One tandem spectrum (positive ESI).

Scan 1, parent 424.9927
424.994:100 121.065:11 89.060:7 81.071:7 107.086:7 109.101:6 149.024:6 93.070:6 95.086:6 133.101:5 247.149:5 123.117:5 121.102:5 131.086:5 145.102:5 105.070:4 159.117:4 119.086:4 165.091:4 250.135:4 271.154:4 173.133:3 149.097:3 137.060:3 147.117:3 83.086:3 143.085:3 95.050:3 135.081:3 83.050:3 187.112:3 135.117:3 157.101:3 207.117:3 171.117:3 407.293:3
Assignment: Fragments with one fitting formula: 173.133 C13H17+, 171.117 C13H15+, 157.101 C12H13+, 149.097 C10H13O+, 147.117 C11H15+, 137.060 C8H9O2+, 135.117 C10H15+, 135.081 C9H11O+, 131.086 C10H11+, 123.117 C9H15+, 121.065 C8H9O+, 119.086 C9H11+, 109.101 C8H13+, 107.086 C8H11+, 105.070 C8H9+, 95.086 C7H11+, 95.050 C6H7O+, 93.070 C7H9+, 89.060 C4H9O2+, 83.086 C6H11+, 83.050 C5H7O+, 81.071 C6H9+. Possible markers: 89.060 (polyethylene glycol unit). No formula scored well. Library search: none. RT = 659 s

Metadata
Source given for the study: environmental samples
Instrument: Q Exactive
Preparation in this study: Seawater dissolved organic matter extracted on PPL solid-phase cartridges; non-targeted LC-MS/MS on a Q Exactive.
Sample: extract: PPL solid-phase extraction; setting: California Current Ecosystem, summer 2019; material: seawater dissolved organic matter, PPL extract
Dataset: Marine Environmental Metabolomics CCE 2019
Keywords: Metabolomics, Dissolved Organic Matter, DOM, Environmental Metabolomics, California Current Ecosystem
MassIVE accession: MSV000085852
